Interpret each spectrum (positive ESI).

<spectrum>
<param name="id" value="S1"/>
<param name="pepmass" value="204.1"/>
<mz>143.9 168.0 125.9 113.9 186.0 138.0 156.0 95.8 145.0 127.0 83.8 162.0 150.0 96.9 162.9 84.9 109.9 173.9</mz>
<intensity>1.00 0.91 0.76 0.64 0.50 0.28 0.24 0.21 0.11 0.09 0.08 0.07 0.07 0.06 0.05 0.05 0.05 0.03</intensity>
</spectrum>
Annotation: Tentative composition C8H14NO5+. This spectrum alone may not be enough to confirm it. tR 54.4 min. Energy setting: 35.

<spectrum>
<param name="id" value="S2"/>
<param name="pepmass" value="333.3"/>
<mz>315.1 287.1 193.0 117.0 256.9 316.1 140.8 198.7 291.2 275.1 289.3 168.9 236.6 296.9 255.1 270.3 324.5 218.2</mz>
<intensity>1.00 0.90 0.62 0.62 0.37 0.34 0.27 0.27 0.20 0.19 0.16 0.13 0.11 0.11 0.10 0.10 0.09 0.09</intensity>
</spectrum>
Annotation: Tentative composition C19H41O4+. This spectrum alone may not be enough to confirm it. tR 54.4 min. Energy setting: 35.

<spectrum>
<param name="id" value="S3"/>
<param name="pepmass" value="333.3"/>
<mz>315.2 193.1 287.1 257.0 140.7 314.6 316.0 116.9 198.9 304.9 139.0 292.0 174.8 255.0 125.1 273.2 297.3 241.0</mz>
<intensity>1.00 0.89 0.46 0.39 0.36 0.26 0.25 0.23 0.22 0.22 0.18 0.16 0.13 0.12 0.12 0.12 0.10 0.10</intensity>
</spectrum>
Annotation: Tentative composition C19H41O4+. This spectrum alone may not be enough to confirm it. tR 54.5 min. Energy setting: 35.

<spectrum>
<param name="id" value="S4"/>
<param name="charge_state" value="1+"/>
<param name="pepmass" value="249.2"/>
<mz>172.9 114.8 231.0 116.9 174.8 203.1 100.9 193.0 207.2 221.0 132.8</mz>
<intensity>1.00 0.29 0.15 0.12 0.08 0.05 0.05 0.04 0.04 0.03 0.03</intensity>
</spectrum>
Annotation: Tentative composition C13H29O4+. This spectrum alone may not be enough to confirm it. tR 54.6 min. Energy setting: 35.

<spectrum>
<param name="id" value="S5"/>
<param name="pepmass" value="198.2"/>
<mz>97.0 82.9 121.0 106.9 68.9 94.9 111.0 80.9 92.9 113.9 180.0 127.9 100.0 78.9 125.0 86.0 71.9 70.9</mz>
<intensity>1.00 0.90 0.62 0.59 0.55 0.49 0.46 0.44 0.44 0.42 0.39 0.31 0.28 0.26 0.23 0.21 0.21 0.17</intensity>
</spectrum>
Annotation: Tentative composition C12H24NO+. This spectrum alone may not be enough to confirm it. tR 54.8 min. Energy setting: 35.

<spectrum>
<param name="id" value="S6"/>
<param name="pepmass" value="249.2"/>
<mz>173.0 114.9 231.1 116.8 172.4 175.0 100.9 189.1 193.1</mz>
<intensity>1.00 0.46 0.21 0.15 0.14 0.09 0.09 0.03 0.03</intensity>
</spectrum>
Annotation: Tentative composition C13H29O4+. This spectrum alone may not be enough to confirm it. tR 55.1 min. Energy setting: 35.

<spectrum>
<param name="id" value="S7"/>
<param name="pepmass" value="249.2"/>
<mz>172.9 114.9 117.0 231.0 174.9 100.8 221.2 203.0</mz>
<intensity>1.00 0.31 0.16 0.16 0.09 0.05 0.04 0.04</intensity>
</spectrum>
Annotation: Tentative composition C13H29O4+. This spectrum alone may not be enough to confirm it. tR 55.2 min. Energy setting: 35.

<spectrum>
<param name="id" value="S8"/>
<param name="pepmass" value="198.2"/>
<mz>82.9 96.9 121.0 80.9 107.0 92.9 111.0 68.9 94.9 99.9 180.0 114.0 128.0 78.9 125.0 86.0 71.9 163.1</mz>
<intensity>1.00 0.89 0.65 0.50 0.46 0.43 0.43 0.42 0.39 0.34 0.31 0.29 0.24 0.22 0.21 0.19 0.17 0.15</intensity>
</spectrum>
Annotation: Tentative composition C12H24NO+. This spectrum alone may not be enough to confirm it. tR 55.2 min. Energy setting: 35.

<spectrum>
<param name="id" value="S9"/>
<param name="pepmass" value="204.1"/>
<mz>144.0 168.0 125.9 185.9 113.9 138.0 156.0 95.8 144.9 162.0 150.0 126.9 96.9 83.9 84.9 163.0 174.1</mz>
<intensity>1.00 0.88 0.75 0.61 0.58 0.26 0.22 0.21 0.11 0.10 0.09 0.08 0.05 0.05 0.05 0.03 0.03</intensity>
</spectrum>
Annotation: Tentative composition C8H14NO5+. This spectrum alone may not be enough to confirm it. tR 55.2 min. Energy setting: 35.

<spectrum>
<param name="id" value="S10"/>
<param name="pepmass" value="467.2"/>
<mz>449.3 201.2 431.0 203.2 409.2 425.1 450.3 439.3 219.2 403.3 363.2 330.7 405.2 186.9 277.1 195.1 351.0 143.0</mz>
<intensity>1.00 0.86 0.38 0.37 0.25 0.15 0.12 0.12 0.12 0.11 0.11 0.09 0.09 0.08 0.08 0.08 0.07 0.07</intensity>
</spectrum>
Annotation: Tentative composition C24H35O9+. This spectrum alone may not be enough to confirm it. tR 55.5 min. Energy setting: 35.

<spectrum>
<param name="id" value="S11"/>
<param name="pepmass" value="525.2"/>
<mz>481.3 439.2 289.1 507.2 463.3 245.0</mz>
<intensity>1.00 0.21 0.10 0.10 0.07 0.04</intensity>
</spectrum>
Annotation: Tentative composition C24H38NaO11+. This spectrum alone may not be enough to confirm it. tR 55.6 min. Energy setting: 35.

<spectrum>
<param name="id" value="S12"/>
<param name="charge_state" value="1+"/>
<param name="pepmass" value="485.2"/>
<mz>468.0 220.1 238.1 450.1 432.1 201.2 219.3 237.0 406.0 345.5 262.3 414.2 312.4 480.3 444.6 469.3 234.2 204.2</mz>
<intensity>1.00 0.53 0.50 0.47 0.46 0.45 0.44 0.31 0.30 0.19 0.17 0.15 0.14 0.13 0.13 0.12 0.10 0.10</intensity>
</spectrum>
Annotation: Tentative composition C24H37O10+. This spectrum alone may not be enough to confirm it. tR 55.6 min. Energy setting: 35.

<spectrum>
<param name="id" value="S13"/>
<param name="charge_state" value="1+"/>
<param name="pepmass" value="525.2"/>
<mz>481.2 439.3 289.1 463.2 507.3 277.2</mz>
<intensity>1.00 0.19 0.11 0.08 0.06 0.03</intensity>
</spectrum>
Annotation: Tentative composition C24H38NaO11+. This spectrum alone may not be enough to confirm it. tR 55.7 min. Energy setting: 35.

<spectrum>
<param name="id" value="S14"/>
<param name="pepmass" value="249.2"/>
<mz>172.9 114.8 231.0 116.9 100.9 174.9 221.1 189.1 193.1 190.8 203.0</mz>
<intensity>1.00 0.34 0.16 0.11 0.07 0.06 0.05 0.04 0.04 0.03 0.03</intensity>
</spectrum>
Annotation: Tentative composition C13H29O4+. This spectrum alone may not be enough to confirm it. tR 55.7 min. Energy setting: 35.

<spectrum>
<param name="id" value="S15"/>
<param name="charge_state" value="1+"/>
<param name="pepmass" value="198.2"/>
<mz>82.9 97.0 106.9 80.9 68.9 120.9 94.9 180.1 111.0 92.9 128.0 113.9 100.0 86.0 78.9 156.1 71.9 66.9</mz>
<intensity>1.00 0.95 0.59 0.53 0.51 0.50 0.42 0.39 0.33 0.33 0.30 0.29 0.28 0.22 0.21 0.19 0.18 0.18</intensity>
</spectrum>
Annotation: Tentative composition C12H24NO+. This spectrum alone may not be enough to confirm it. tR 56.0 min. Energy setting: 35.

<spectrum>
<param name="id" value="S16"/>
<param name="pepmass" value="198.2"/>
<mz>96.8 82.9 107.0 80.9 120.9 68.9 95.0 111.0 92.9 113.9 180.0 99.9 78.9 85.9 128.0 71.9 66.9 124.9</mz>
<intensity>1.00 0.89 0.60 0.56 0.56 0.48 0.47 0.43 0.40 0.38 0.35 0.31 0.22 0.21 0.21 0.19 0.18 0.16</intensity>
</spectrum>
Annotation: Tentative composition C12H24NO+. This spectrum alone may not be enough to confirm it. tR 56.1 min. Energy setting: 35.

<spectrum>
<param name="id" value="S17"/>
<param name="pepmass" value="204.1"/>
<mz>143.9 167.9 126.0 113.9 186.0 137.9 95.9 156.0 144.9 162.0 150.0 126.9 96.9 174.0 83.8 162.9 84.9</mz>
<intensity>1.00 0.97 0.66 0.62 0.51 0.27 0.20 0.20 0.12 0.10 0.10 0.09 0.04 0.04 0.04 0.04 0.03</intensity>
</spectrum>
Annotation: Tentative composition C8H14NO5+. This spectrum alone may not be enough to confirm it. tR 56.1 min. Energy setting: 35.

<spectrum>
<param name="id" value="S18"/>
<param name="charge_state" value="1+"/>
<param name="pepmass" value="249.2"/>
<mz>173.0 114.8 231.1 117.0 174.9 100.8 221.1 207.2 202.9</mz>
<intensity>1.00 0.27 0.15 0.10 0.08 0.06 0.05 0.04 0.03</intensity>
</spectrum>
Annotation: Tentative composition C13H29O4+. This spectrum alone may not be enough to confirm it. tR 56.1 min. Energy setting: 35.

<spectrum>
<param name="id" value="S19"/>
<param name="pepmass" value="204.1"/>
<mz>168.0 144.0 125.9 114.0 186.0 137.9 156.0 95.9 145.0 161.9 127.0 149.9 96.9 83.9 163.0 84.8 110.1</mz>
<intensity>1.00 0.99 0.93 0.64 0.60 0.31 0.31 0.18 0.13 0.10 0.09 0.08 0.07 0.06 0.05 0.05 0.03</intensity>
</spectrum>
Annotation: Tentative composition C8H14NO5+. This spectrum alone may not be enough to confirm it. tR 56.2 min. Energy setting: 35.

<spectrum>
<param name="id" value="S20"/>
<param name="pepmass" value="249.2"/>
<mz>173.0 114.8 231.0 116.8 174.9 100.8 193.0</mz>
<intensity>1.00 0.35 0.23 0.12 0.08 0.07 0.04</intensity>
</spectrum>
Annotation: Tentative composition C13H29O4+. This spectrum alone may not be enough to confirm it. tR 56.2 min. Energy setting: 35.

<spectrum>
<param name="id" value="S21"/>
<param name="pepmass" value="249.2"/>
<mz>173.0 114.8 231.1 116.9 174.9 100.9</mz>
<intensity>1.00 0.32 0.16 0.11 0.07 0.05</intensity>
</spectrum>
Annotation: Tentative composition C13H29O4+. This spectrum alone may not be enough to confirm it. tR 56.6 min. Energy setting: 35.

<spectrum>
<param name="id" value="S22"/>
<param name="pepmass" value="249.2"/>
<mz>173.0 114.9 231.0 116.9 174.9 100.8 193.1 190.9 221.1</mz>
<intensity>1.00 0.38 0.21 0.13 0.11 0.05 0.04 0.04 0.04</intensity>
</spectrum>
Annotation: Tentative composition C13H29O4+. This spectrum alone may not be enough to confirm it. tR 56.7 min. Energy setting: 35.

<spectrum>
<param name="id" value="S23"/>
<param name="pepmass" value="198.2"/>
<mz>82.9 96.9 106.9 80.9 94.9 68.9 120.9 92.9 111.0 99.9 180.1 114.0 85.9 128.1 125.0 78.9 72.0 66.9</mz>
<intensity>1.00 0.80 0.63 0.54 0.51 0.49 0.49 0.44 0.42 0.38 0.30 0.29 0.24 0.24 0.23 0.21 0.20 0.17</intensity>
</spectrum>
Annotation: Tentative composition C12H24NO+. This spectrum alone may not be enough to confirm it. tR 57.0 min. Energy setting: 35.

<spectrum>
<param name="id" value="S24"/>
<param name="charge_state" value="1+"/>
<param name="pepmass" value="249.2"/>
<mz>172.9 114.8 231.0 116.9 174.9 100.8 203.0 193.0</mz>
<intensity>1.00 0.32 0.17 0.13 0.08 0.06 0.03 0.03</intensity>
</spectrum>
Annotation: Tentative composition C13H29O4+. This spectrum alone may not be enough to confirm it. tR 57.1 min. Energy setting: 35.

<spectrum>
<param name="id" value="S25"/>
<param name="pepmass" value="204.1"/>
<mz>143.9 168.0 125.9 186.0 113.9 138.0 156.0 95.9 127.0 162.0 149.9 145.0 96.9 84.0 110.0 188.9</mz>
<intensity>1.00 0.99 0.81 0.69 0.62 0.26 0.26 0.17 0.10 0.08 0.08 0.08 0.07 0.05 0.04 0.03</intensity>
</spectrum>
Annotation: Tentative composition C8H14NO5+. This spectrum alone may not be enough to confirm it. tR 57.3 min. Energy setting: 35.

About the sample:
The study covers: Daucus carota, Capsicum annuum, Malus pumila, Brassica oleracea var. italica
Mass spectrometer: LTQ-FT (Thermo Fisher Scientific)
Sample: organism: Daucus carota; isolate: KDRI2022_SE62_KP003; tissue: root
Data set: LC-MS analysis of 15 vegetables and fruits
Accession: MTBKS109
